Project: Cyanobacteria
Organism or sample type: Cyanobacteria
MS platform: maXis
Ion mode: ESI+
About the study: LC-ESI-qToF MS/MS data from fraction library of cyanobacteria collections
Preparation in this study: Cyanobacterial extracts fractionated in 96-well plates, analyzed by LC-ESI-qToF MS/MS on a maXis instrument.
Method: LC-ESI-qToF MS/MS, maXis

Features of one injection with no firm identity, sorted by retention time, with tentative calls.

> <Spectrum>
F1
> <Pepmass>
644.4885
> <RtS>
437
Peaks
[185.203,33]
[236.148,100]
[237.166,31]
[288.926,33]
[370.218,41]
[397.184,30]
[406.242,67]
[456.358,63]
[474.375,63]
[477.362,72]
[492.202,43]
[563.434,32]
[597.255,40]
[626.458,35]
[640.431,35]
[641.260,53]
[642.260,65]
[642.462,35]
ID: Tentative composition C32H68NO11+. What was isolated is the M+2 isotope of that ion.

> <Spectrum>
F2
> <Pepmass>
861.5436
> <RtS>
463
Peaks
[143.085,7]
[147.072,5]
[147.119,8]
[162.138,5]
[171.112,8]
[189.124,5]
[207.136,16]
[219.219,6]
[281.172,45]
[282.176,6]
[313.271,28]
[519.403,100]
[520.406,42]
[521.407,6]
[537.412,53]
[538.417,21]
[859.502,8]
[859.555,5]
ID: Tentative composition C50H79NaO8P+. Another ion of the same compound would help confirm this. (p = 0.70).
Annotated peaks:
  313.271: C19H37O3+
  189.124: C11H18NaO+
  143.085: C11H11+

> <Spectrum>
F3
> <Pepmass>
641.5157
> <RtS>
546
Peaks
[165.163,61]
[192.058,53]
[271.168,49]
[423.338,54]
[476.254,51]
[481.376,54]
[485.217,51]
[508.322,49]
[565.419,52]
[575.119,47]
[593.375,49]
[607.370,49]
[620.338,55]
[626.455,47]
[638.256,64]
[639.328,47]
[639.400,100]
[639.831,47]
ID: Tentative composition C39H70NaO5+. Another ion of the same compound would help confirm this.

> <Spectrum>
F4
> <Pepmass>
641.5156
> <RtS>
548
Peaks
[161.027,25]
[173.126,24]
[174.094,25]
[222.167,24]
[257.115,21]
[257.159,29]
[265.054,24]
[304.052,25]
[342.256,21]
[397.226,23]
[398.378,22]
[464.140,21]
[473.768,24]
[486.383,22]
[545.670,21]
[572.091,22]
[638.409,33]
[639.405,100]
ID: Ion formula C39H70NaO5+; adduct and structure open. Another ion of the same compound would help confirm this.

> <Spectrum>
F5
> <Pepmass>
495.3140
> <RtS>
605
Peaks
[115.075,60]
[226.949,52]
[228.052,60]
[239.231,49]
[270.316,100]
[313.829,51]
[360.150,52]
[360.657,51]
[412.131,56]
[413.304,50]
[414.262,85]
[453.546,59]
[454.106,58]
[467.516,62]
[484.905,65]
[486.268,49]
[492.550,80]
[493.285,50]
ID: Tentative composition C29H44NaO5+. Another ion of the same compound would help confirm this.

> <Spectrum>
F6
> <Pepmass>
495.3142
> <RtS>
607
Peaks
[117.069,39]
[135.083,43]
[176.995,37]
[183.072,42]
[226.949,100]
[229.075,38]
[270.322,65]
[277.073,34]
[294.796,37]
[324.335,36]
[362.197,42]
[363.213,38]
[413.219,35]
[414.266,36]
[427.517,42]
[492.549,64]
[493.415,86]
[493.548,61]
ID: Tentative composition C29H44NaO5+. Another ion of the same compound would help confirm this.

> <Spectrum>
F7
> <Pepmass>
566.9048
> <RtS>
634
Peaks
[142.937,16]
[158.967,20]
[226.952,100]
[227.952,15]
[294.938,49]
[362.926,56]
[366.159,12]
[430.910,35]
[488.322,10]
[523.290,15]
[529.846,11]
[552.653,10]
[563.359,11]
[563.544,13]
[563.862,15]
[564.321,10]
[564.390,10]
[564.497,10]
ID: Reads as inorganic or metal-containing ion. A better scan would help confirm this. (p = 0.65)
